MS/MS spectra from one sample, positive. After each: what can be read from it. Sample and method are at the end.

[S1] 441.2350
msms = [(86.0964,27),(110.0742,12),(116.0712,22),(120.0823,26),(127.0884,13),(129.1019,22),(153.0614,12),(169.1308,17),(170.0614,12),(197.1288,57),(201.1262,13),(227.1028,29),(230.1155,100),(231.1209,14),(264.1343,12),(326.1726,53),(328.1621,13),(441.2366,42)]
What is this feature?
Ion C20H33N4O7+, likely [M+H]+ of C20H32N4O7; structure open. A better scan would help confirm this. Observed at 62 s.
Peak formulas, by exact mass: m/z 86.0964 C5H12N+ | m/z 116.0712 C5H10NO2+ | m/z 129.1019 C6H13N2O+ | m/z 197.1288 C10H17N2O2+ | m/z 201.1262 C14H17O+ | m/z 227.1028 C10H15N2O4+ | m/z 264.1343 C13H18N3O3+ | m/z 441.2366 precursor

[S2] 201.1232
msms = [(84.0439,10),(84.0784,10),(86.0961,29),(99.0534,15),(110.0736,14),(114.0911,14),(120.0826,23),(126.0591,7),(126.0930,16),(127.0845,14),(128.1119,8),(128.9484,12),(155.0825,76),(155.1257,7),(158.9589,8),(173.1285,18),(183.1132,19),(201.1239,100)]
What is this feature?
Composition C9H17N2O3+; not identified further. A better scan would help confirm this. Observed at 56 s.

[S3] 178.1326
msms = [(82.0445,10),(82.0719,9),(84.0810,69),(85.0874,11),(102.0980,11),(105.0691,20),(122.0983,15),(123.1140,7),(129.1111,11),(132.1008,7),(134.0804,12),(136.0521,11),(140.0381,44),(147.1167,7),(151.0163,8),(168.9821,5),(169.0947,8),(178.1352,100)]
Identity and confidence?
Small ions: 105.0691 C8H9+, 84.0810 C5H10N+. Commonly read as 84.0810 (lysine or pipecolate immonium), though other structures fit. Observed at 63 s.

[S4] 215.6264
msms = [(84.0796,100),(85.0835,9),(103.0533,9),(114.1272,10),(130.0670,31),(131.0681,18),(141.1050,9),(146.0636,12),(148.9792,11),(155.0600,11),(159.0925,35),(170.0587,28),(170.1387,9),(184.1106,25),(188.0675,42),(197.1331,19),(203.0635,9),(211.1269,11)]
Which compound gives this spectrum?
Not annotated. Observed at 66 s.

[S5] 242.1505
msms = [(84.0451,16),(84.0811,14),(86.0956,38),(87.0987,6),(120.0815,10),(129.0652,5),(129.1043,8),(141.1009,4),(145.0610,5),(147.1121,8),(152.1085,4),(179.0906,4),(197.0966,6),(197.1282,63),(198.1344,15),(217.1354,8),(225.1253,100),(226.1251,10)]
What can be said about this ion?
Composition C11H20N3O3+; not identified further. Observed at 66 s.
Peak formulas, by exact mass: m/z 84.0451 C4H6NO+ | m/z 84.0811 C5H10N+ | m/z 86.0956 C5H12N+ | m/z 129.0652 C5H9N2O2+ | m/z 141.1009 C7H13N2O+ | m/z 145.0610 C5H9N2O3+ | m/z 147.1121 C6H15N2O2+ | m/z 197.1282 C10H17N2O2+

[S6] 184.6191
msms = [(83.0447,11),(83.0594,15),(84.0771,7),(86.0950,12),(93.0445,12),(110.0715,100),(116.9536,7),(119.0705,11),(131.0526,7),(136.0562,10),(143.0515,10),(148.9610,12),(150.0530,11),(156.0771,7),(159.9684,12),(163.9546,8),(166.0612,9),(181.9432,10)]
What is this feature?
Unassigned. Observed at 63 s.

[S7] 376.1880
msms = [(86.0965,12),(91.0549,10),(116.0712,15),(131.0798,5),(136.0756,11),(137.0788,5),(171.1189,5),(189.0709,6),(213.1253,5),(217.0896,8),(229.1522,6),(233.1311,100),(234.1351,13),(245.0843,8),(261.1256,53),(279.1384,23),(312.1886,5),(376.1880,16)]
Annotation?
Likely Pro-Tyr-Pro, O=C(NC(Cc1ccc(O)cc1)C(=O)N1CCCC1C(=O)O)C1CCCN1 or a close isomer (C19H25N3O5, [M+H]+). Observed at 58 s.
Possible structures for C19H25N3O5 [M+H]+ (probability): Pro-Tyr-Pro, O=C(NC(Cc1ccc(O)cc1)C(=O)N1CCCC1C(=O)O)C1CCCN1 (0.70) | not listed (0.30)
Peak formulas, by exact mass: m/z 86.0965 C5H12N+ | m/z 91.0549 C7H7+ | m/z 116.0712 C5H10NO2+ | m/z 136.0756 C8H10NO+ | m/z 229.1522 C11H21N2O3+ | m/z 233.1311 C18H17+ | m/z 261.1256 C17H15N3+• | m/z 376.1880 precursor

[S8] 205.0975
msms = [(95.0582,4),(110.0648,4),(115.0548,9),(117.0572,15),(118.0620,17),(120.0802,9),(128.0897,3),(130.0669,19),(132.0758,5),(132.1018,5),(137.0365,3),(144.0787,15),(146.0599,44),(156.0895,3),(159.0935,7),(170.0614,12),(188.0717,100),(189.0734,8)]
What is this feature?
Composition C11H13N2O2+; not identified further. A better scan would help confirm this. Observed at 59 s.

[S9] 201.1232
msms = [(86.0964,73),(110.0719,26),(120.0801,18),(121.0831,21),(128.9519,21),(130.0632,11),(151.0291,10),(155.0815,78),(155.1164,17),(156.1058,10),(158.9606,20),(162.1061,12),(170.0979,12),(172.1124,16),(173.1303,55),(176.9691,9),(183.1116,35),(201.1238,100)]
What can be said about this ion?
Ion C9H17N2O3+, likely [M+H]+ of C9H16N2O3; structure open. Observed at 55 s.
Possible structures for C9H16N2O3 [M+H]+ (probability): CC(C)CC1N=C(O)C(CO)N=C1O (0.18) | Cyclo-(Ile-Ser), CCC(C)C1NC(=O)C(CO)NC1=O (0.05) | not listed (0.77)
Peak formulas, by exact mass: m/z 86.0964 C5H12N+ | m/z 155.0815 C7H11N2O2+ | m/z 155.1164 C8H15N2O+ | m/z 183.1116 C9H15N2O2+ | m/z 201.1238 precursor

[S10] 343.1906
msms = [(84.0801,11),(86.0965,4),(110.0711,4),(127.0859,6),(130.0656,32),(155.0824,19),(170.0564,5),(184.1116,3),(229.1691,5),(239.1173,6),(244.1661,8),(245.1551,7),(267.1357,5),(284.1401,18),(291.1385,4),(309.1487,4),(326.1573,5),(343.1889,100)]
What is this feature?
Best ion formula, uncertain: C17H23N6O2+. A better scan would help confirm this. Observed at 55 s.
Possible structures for C17H22N6O2 [M+H]+ (probability): NC(N)=NCCCC1NC(=O)C(Cc2c[nH]c3ccccc23)NC1=O (0.33) | not listed (0.67)
Peak formulas, by exact mass: m/z 84.0801 C5H10N+ | m/z 86.0965 C5H12N+ | m/z 110.0711 C5H8N3+ | m/z 127.0859 C6H11N2O+ | m/z 130.0656 C9H8N+ | m/z 184.1116 C13H14N+ | m/z 229.1691 C15H21N2+ | m/z 239.1173 C15H15N2O+ | m/z 244.1661 C14H20N4+• | m/z 267.1357 C14H15N6+ | m/z 284.1401 C16H18N3O2+ | m/z 343.1889 precursor

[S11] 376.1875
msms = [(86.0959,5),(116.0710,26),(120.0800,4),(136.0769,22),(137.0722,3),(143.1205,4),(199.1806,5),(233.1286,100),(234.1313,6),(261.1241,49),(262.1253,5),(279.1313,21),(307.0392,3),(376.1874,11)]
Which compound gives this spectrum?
Likely Pro-Tyr-Pro, O=C(NC(Cc1ccc(O)cc1)C(=O)N1CCCC1C(=O)O)C1CCCN1 or a close isomer (C19H25N3O5, [M+H]+). Observed at 60 s.
Possible structures for C19H25N3O5 [M+H]+ (probability): Pro-Tyr-Pro, O=C(NC(Cc1ccc(O)cc1)C(=O)N1CCCC1C(=O)O)C1CCCN1 (0.72) | not listed (0.28)
Peak formulas, by exact mass: m/z 86.0959 C5H12N+ | m/z 116.0710 C5H10NO2+ | m/z 233.1286 C13H17N2O2+ | m/z 261.1241 C14H17N2O3+ | m/z 279.1313 C14H19N2O4+ | m/z 376.1874 precursor

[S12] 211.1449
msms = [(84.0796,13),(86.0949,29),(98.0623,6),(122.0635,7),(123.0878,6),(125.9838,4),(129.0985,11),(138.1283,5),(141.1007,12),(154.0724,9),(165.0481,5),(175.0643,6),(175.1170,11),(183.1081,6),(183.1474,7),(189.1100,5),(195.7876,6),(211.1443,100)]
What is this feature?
Best ion formula, uncertain: C11H19N2O2+. Possibly formed in the source. Observed at 56 s.

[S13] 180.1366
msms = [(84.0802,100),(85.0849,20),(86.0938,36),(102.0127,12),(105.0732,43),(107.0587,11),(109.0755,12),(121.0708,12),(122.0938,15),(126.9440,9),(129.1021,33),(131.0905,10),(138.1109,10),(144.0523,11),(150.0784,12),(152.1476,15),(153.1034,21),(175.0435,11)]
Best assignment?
Small ions: 109.0755 C6H9N2+, 84.0802 C5H10N+. Commonly read as 84.0802 (lysine or pipecolate immonium), though other structures fit. Observed at 61 s.

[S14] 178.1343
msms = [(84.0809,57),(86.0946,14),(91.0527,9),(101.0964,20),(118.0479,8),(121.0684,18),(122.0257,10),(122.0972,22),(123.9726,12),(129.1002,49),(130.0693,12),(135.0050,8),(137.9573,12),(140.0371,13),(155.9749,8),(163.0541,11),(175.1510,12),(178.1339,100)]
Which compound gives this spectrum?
Small ions: 122.0972 C8H12N+, 101.0964 C6H13O+, 84.0809 C5H10N+. Commonly read as 84.0809 (lysine or pipecolate immonium), though other structures fit. Observed at 62 s.

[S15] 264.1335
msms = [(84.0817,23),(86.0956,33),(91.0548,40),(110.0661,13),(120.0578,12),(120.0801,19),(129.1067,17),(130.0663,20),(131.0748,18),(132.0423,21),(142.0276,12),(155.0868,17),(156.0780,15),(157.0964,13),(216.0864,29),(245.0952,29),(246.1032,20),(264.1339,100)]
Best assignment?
Small ions: 91.0548 C7H7+, 86.0956 C5H12N+, 84.0817 C5H10N+. Commonly read as 91.0548 (benzyl or tropylium), 86.0956 (leucine or isoleucine immonium), 84.0817 (lysine or pipecolate immonium), though other structures fit. Observed at 63 s.

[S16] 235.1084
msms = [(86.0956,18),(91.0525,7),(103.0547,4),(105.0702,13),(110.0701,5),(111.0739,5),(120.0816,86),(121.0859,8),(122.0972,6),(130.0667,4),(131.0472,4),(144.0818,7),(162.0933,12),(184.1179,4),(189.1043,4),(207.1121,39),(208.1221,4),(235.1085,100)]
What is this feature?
Likely CYCLO(-PHE-SER), O=C1NC(Cc2ccccc2)C(=O)NC1CO or a close isomer (C12H14N2O3, [M+H]+). Observed at 61 s.
Possible structures for C12H14N2O3 [M+H]+ (probability): CYCLO(-PHE-SER), O=C1NC(Cc2ccccc2)C(=O)NC1CO (0.70) | not listed (0.30)
Peak formulas, by exact mass: m/z 103.0547 C8H7+ | m/z 105.0702 C8H9+ | m/z 122.0972 C8H12N+ | m/z 207.1121 C11H15N2O2+ | m/z 235.1085 precursor

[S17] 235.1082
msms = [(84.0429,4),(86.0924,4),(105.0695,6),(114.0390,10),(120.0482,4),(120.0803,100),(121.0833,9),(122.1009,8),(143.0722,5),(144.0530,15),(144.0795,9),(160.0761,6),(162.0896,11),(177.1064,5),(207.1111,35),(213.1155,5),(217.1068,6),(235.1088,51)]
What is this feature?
Tentatively CYCLO(-PHE-SER), O=C1NC(Cc2ccccc2)C(=O)NC1CO or a related isomer (C12H14N2O3, [M+H]+). Observed at 60 s.
Possible structures for C12H14N2O3 [M+H]+ (probability): CYCLO(-PHE-SER), O=C1NC(Cc2ccccc2)C(=O)NC1CO (0.69) | not listed (0.31)
Peak formulas, by exact mass: m/z 84.0429 C4H6NO+ | m/z 105.0695 C8H9+ | m/z 144.0795 C10H10N+ | m/z 160.0761 C10H10NO+ | m/z 162.0896 C10H12NO+ | m/z 207.1111 C11H15N2O2+ | m/z 235.1088 precursor

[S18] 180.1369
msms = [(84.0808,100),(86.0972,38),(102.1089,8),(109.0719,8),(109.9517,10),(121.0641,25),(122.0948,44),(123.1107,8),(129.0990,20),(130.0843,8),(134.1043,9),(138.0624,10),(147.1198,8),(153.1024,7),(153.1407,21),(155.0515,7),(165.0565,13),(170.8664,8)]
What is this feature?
Best ion formula, uncertain: C11H18NO+. A better scan would help confirm this. Observed at 61 s.
Peak formulas, by exact mass: m/z 84.0808 C5H10N+ | m/z 86.0972 C5H12N+ | m/z 121.0641 C8H9O+ | m/z 122.0948 C8H12N+

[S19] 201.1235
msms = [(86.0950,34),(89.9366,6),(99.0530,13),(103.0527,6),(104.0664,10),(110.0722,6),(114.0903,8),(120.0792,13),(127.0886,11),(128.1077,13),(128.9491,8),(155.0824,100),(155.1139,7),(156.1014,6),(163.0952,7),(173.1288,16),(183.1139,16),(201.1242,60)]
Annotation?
Best ion formula, uncertain: C9H17N2O3+. A better scan would help confirm this. Observed at 57 s.

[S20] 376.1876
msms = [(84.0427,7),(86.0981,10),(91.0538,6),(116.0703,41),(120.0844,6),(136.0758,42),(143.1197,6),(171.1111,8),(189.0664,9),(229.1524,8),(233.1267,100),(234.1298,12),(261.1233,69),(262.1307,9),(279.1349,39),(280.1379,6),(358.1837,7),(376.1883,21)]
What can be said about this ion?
Likely Pro-Tyr-Pro, O=C(NC(Cc1ccc(O)cc1)C(=O)N1CCCC1C(=O)O)C1CCCN1 or a close isomer (C19H25N3O5, [M+H]+). Observed at 59 s.
Possible structures for C19H25N3O5 [M+H]+ (probability): Pro-Tyr-Pro, O=C(NC(Cc1ccc(O)cc1)C(=O)N1CCCC1C(=O)O)C1CCCN1 (0.71) | not listed (0.29)
Peak formulas, by exact mass: m/z 91.0538 C7H7+ | m/z 116.0703 C5H10NO2+ | m/z 136.0758 C8H10NO+ | m/z 171.1111 C8H15N2O2+ | m/z 189.0664 C10H9N2O2+ | m/z 229.1524 C11H21N2O3+ | m/z 233.1267 C13H17N2O2+ | m/z 261.1233 C14H17N2O3+ | m/z 279.1349 C14H19N2O4+ | m/z 376.1883 precursor

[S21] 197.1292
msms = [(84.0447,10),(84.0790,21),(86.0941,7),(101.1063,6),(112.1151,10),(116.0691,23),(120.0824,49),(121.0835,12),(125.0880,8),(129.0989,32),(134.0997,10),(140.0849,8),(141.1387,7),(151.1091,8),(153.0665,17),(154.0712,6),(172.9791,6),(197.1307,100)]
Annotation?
Small ions: 141.1387 C8H17N2+, 101.1063 C5H13N2+, 84.0447 C4H6NO+. Commonly read as 84.0447 (glutamate or glutamine fragment), though other structures fit. Observed at 64 s.

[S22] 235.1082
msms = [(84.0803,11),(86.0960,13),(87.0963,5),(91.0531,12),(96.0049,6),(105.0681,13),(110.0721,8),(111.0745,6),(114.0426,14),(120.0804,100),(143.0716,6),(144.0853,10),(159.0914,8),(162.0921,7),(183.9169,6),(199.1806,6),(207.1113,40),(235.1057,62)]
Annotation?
Ion C12H15N2O3+, likely [M+H]+ of C12H14N2O3; structure open. Observed at 59 s.
Peak formulas, by exact mass: m/z 84.0803 C5H10N+ | m/z 91.0531 C7H7+ | m/z 159.0914 C10H11N2+ | m/z 162.0921 C10H12NO+ | m/z 207.1113 C11H15N2O2+ | m/z 235.1057 precursor

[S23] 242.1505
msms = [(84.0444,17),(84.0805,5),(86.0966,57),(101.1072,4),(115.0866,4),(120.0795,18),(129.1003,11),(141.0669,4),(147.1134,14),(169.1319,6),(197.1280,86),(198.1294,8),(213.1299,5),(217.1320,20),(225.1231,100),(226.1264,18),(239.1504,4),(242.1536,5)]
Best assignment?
Tentatively CC(C)CC1NC(=O)C(CCC(N)=O)NC1=O or a related isomer (C11H19N3O3, [M+H]+). Class: Carboxylic acids and derivatives. Observed at 65 s.
Possible structures for C11H19N3O3 [M+H]+ (probability): CC(C)CC1NC(=O)C(CCC(N)=O)NC1=O (0.66) | 3-(5-butan-2-yl-3,6-dioxopiperazin-2-yl)propanamide, CCC(C)C1NC(=O)C(CCC(N)=O)NC1=O (in silico) (0.03) | not listed (0.31)
Peak formulas, by exact mass: m/z 84.0444 C4H6NO+ | m/z 84.0805 C5H10N+ | m/z 86.0966 C5H12N+ | m/z 101.1072 C5H13N2+ | m/z 115.0866 C5H11N2O+ | m/z 147.1134 C6H15N2O2+ | m/z 169.1319 C9H17N2O+ | m/z 197.1280 C10H17N2O2+ | m/z 225.1231 C11H17N2O3+

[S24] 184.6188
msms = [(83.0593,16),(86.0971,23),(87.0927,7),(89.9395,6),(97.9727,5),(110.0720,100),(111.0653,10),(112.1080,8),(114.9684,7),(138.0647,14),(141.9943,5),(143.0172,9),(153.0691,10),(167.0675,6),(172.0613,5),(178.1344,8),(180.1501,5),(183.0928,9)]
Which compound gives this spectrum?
Unassigned. Observed at 65 s.

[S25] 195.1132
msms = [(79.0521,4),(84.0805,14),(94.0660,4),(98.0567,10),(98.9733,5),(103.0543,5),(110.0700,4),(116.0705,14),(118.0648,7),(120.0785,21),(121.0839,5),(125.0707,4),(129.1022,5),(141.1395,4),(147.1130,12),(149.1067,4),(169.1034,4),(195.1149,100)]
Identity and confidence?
Mass differences fit CH2O2 to 149.1067. Small ions: 149.1067 C9H13N2+, 118.0648 C8H8N+, 116.0705 C5H10NO2+, 103.0543 C8H7+, 94.0660 C6H8N+, 84.0805 C5H10N+. Commonly read as 84.0805 (lysine or pipecolate immonium), though other structures fit. Observed at 55 s.

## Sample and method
Source given for the study: Homo sapiens
Acquired on: maXis
Preparation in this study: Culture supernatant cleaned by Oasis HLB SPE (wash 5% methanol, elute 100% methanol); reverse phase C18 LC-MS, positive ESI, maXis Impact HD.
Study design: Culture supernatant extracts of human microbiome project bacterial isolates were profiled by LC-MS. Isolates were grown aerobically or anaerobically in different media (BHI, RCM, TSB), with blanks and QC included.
Sample: extract: SPE, 100% methanol elution; method: C18 reverse phase, positive ESI, maXis Impact HD; setting: anaerobic; strain: Enterococcus faecium ERV99; medium: brain heart infusion broth; material: culture supernatant
Data set: HMP cultures full set
Tags: bacteria, cultures, gut
